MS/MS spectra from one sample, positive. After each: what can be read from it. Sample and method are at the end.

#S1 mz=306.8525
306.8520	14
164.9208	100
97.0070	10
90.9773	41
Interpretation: Likely inorganic or metal-containing ion. Confidence 0.80. The spectrum may be mixed. Elutes at 33.0 min. Energy setting: 27.5.

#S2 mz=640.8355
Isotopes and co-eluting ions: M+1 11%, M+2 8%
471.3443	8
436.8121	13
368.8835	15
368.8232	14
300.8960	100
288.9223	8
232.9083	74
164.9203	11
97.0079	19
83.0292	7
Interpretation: Likely inorganic or metal-containing ion. Confidence 0.80. Elutes at 33.0 min. Energy setting: 27.5.

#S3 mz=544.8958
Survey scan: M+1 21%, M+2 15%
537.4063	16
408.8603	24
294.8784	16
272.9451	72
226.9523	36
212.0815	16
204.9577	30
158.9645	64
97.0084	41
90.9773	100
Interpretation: Likely inorganic or metal-containing ion. Confidence 0.80. Elutes at 33.0 min. Energy setting: 27.5.

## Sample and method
Organism or sample type: Homo sapiens
Acquired on: Thermo Q Exactive Orbitrap
Study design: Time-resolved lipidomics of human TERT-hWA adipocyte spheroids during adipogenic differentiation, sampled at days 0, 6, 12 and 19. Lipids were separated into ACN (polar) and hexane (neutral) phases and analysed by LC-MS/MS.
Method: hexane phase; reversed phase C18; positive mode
Treatment: adipogenic differentiation cocktail
Extract: hexane phase
Time: day 19
Material: Adipocyte spheroids
Strain: TERT-hWA
Study: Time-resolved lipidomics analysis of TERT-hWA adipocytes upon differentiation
